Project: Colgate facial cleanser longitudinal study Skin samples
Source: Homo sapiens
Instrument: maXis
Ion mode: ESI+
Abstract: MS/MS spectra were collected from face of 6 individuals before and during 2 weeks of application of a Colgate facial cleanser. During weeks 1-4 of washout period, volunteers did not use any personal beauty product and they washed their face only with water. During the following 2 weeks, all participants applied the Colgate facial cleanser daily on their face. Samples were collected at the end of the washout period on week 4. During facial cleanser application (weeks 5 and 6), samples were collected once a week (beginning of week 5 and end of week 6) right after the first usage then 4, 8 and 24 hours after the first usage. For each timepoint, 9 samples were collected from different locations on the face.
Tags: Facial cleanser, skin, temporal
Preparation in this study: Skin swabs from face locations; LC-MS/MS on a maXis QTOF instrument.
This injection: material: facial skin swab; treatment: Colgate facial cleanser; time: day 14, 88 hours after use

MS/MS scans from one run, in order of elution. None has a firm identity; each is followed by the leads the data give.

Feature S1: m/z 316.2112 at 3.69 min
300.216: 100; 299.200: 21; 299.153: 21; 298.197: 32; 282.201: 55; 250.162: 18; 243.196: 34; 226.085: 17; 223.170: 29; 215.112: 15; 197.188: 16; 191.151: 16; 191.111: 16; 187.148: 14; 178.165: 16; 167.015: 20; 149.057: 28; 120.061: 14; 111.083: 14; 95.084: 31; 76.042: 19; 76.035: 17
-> Tentative composition C16H30NO5+. Some main peaks are unassigned, so the spectrum may be mixed.

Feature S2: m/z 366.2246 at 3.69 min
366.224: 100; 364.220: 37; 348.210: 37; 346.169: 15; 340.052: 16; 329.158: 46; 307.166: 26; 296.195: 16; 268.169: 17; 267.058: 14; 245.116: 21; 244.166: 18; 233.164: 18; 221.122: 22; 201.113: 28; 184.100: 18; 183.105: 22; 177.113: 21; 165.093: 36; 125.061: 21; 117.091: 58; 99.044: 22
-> Tentative composition C20H32NO5+. This scan alone may not settle the call.

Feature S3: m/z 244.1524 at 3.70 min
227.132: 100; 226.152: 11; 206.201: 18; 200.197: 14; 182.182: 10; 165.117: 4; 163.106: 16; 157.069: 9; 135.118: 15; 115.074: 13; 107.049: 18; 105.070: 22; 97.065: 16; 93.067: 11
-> Composition C12H22NO4+; not identified further. This scan alone may not settle the call. Some main peaks are unassigned, so the spectrum may be mixed.

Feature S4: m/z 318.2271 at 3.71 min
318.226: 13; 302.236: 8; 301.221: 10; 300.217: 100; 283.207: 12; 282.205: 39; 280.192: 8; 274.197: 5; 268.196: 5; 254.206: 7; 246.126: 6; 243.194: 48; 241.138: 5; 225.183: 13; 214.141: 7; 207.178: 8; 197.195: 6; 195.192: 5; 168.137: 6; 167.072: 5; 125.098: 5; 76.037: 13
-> C16H32NO5+; most likely C16H31NO5 as [M+H]+. No structure assigned.
Fragment ions: m/z 318.226 precursor; m/z 300.217 C16H30NO4+ (loss of H2O); m/z 282.205 C16H28NO3+ (loss of 2 H2O); m/z 243.194 C14H27O3+ (loss of C2H5NO2); m/z 168.137 C10H18NO+

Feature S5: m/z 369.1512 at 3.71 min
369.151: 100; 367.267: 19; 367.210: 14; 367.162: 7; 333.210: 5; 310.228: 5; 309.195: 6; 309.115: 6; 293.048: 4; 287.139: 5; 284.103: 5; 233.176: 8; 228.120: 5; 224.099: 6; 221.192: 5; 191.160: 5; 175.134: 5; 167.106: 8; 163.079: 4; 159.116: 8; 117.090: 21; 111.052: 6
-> Tentative composition C16H26NaO8+.

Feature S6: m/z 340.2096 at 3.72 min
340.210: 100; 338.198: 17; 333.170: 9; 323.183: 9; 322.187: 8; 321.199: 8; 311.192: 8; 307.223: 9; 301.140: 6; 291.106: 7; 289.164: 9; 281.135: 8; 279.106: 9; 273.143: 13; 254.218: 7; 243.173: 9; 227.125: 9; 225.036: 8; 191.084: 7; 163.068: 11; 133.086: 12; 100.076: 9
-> Tentative composition C16H31NNaO5+. Another ion of the same compound would help confirm this.

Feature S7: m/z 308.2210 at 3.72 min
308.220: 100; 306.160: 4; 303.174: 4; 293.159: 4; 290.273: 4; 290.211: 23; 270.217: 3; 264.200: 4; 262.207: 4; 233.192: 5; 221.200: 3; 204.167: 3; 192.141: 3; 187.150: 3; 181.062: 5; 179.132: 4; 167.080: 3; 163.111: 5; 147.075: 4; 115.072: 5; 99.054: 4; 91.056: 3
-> Tentative composition C18H30NO3+.

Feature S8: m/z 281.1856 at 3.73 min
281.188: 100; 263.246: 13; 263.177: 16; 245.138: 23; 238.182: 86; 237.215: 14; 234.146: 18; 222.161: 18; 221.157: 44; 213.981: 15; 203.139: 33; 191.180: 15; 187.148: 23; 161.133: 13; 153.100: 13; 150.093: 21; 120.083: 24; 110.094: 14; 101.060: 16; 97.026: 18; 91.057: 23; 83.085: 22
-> Tentative composition C15H25N2O3+.

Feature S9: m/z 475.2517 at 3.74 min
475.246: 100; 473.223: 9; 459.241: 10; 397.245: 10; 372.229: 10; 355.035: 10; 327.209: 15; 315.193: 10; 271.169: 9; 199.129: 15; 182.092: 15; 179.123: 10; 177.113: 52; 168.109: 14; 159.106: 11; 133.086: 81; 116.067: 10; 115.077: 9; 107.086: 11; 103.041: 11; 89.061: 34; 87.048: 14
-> C21H40NaO10+; most likely C21H40O10 as [M+Na]+. No structure assigned. Another ion of the same compound would help confirm this.
Fragment ions: m/z 475.246 precursor; m/z 397.245 C18H37O9+ (loss of C3H3NaO); m/z 271.169 C18H23O2+; m/z 199.129 C9H20NaO3+; m/z 177.113 C8H17O4+; m/z 133.086 C6H13O3+; m/z 107.086 C8H11+; m/z 89.061 C4H9O2+

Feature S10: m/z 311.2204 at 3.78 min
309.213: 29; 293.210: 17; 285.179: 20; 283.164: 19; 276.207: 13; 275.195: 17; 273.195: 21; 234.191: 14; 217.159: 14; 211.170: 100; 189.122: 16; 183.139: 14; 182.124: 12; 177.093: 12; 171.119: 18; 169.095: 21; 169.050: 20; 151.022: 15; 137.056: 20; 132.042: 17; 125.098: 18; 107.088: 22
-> Neutral losses: H2O to 293.210. Tentative formulas, best first: C18H31O4+ (score 0.64, explains 37%). Under C18H31O4+: fragment formulas: 293.210 C18H29O3+, 217.159 C15H21O+, 211.170 C13H23O2+, 183.139 C11H19O2+, 169.050 C8H9O4+.

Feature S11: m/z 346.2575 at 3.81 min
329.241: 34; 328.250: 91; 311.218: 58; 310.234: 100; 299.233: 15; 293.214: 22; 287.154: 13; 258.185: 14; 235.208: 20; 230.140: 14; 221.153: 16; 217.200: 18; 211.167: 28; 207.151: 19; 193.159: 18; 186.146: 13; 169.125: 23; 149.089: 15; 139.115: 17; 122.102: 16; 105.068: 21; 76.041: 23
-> Composition C18H36NO5+; not identified further. This scan alone may not settle the call.

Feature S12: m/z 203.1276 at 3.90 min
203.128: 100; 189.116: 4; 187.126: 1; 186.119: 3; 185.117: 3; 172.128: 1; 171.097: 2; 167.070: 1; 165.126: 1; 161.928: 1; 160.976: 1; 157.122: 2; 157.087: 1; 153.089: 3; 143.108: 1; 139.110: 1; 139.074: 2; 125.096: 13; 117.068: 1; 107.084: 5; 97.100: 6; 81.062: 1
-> C10H19O4+; most likely C10H18O4 as [M+H]+. No structure assigned. This scan alone may not settle the call.
Fragment ions: m/z 203.128 precursor; m/z 185.117 C10H17O3+ (loss of H2O); m/z 157.122 C9H17O2+ (loss of CH2O2); m/z 139.110 C9H15O+ (loss of CH2O2 + H2O); m/z 125.096 C8H13O+ (loss of C2H6O3); m/z 117.068 C9H9+ (loss of CH10O4); m/z 97.100 C7H13+
Structure candidates for C10H18O4 [M+H]+, most likely first: COC(=O)CCCCCCCC(=O)O (0.44); Sebacic acid, O=C(O)CCCCCCCCC(=O)O (0.17); none of these (0.39)

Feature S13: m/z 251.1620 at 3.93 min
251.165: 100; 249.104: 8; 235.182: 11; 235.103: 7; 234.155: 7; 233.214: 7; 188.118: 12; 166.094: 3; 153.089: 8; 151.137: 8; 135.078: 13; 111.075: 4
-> Tentative composition C15H23O3+. This scan alone may not settle the call.

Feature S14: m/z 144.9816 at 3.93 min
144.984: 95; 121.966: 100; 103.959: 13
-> Tentative composition C5H2N2NaS+. This scan alone may not settle the call. Some main peaks are unassigned, so the spectrum may be mixed.

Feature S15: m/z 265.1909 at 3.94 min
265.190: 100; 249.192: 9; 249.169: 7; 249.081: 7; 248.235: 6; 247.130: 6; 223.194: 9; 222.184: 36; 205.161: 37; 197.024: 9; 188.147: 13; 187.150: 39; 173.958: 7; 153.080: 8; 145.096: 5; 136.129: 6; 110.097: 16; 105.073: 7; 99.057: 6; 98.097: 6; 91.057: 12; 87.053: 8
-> Tentative composition C15H25N2O2+.

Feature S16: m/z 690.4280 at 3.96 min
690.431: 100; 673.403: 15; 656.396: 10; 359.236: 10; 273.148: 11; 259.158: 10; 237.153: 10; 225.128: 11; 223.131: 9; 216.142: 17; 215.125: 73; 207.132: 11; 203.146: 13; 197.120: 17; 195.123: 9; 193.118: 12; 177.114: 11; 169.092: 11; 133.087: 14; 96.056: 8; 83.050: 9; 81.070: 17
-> Neutral losses: NH3 to 673.403. Fragments with one fitting formula: 81.070 C6H9+.

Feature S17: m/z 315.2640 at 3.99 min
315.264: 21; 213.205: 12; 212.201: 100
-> Tentatively 2-[3-(decanoylamino)propyl-dimethylazaniumyl]acetate, CCCCCCCCCC(=O)NCCC[N+](C)(C)CC(=O)[O-] (C17H34N2O3, [M+H]+).
Fragment ions: m/z 315.264 precursor; m/z 212.201 C13H26NO+
Structure candidates for C17H34N2O3 [M+H]+, most likely first: 2-[3-(decanoylamino)propyl-dimethylazaniumyl]acetate, CCCCCCCCCC(=O)NCCC[N+](C)(C)CC(=O)[O-] (0.54); none of these (0.46)

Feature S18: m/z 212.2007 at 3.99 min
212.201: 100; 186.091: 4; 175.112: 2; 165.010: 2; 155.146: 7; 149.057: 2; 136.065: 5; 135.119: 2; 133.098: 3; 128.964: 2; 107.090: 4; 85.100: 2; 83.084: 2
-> Tentative composition C13H26NO+. This scan alone may not settle the call.

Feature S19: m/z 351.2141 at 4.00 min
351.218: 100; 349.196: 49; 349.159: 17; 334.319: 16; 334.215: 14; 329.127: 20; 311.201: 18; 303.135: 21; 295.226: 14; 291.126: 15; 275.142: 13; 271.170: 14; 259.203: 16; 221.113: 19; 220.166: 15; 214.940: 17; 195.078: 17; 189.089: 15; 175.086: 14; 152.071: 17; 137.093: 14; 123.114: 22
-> Tentative composition C20H31O5+. This scan alone may not settle the call. Some main peaks are unassigned, so the spectrum may be mixed.

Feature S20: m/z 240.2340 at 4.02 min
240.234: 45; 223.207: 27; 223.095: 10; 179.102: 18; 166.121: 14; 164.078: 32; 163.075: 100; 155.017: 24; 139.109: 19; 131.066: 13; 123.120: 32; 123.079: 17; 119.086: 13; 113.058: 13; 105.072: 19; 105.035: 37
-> Neutral losses: NH3 to 223.207.

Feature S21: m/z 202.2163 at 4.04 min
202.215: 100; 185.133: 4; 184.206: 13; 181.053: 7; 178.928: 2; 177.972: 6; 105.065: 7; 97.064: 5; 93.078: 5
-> C12H28NO+; most likely C12H27NO as [M+H]+. No structure assigned.

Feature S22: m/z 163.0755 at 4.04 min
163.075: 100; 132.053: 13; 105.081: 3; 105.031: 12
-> Composition C10H11O2+; not identified further. This scan alone may not settle the call.
